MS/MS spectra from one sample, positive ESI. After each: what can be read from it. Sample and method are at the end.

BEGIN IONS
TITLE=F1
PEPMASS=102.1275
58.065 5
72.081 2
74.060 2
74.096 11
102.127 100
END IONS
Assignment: Likely Triethylamine, CCN(CC)CC (C6H15N, [M+H]+). Likely class: Organonitrogen compounds. RT 12.6 min.
Candidates for C6H15N [M+H]+, with the chance of each: Triethylamine, CCN(CC)CC 0.77; none of these 0.23
Peak assignments: 58.065 C3H8N+ (C3H8 lost); 72.081 C4H10N+ (C2H6 lost); 74.096 C4H12N+ (C2H4 lost); 102.127 C6H16N+ precursor

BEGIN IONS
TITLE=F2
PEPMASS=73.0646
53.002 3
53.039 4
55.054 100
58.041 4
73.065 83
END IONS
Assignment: Ion C4H9O+, likely [M+H]+ of C4H8O; structure open. Likely class: Organooxygen compounds. RT 12.6 min.
Candidates for C4H8O [M+H]+, with the chance of each: Butanone, CCC(C)=O 0.47; 2-methylpropanal, CC(C)C=O 0.11; none of these 0.42
Peak assignments: 55.054 C4H7+ (H2O lost); 73.065 C4H9O+ precursor

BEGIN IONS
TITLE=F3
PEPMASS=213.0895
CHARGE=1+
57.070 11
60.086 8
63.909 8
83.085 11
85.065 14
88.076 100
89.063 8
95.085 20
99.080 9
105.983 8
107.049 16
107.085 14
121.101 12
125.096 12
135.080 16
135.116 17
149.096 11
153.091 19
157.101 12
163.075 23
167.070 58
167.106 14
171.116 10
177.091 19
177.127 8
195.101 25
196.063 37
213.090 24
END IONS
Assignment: Losses from the precursor: NH3 to 196.063. Fragments with one fitting formula: 157.101 C12H13+, 149.096 C10H13O+, 135.116 C10H15+, 135.080 C9H11O+, 125.096 C8H13O+, 121.101 C9H13+, 107.085 C8H11+, 107.049 C7H7O+, 99.080 C6H11O+, 95.085 C7H11+, 88.076 C4H10NO+, 85.065 C5H9O+, 83.085 C6H11+, 57.070 C4H9+. RT 12.6 min.

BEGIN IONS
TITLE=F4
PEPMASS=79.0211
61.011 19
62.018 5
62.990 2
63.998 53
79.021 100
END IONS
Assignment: Dimethyl sulfoxide, C[S+](C)[O-]; C2H6OS, [M+H]+. No standard was run. RT 12.6 min.
Candidates for C2H6OS [M+H]+, with the chance of each: Dimethyl sulfoxide, C[S+](C)[O-] 0.90; none of these 0.10
Peak assignments: 61.011 C2H5S+ (H2O lost); 79.021 C2H7OS+ precursor

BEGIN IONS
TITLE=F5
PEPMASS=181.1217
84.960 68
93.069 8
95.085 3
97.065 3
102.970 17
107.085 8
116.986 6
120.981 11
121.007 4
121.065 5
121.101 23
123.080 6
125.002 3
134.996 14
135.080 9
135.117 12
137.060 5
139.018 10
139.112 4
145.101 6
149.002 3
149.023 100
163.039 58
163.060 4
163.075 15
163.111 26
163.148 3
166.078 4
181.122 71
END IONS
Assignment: Ion C11H17O2+, likely [M+H]+ of C11H16O2; structure open. Much of the strong signal is not assigned to this ion. RT 12.6 min.

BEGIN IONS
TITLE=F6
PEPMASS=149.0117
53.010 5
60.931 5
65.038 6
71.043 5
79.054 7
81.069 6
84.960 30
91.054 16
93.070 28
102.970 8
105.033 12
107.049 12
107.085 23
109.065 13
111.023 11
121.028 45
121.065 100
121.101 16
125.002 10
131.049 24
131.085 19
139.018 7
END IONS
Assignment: No annotation. RT 12.7 min.

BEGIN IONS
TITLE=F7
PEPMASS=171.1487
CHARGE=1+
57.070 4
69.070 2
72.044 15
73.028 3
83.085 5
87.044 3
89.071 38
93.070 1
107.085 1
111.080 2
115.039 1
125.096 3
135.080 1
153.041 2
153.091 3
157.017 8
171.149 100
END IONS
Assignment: [M+H]+ of C9H18N2O; a weak lead is 3-Cyclohexyl-1,1-dimethylurea, CN(C)C(=O)NC1CCCCC1 or something close to it. RT 12.7 min.
Candidates for C9H18N2O [M+H]+, with the chance of each: 3-Cyclohexyl-1,1-dimethylurea, CN(C)C(=O)NC1CCCCC1 0.29; none of these 0.71
Peak assignments: 57.070 C4H9+ (C5H10N2O lost); 69.070 C5H9+ (C4H10N2O lost); 72.044 C3H6NO+ (C6H13N lost); 83.085 C6H11+ (C3H8N2O lost); 89.071 C3H9N2O+ (C6H10 lost); 111.080 C7H11O+ (C2H8N2 lost); 125.096 C8H13O+ (CH6N2 lost); 171.149 C9H19N2O+ precursor

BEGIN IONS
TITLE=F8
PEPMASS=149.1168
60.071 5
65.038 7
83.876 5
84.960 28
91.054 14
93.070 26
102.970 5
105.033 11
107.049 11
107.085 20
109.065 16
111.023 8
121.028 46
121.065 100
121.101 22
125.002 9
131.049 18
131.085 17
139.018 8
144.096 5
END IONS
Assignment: Not annotated. RT 12.7 min.

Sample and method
Mass spectrometer: Q Exactive HF
This injection: extract: solid-phase extraction (HLB disk), acetonitrile/water 10:90; material: river surface water; method: LC-HRMS Q Exactive HF, positive mode; setting: river, Luxembourg monitoring
Title: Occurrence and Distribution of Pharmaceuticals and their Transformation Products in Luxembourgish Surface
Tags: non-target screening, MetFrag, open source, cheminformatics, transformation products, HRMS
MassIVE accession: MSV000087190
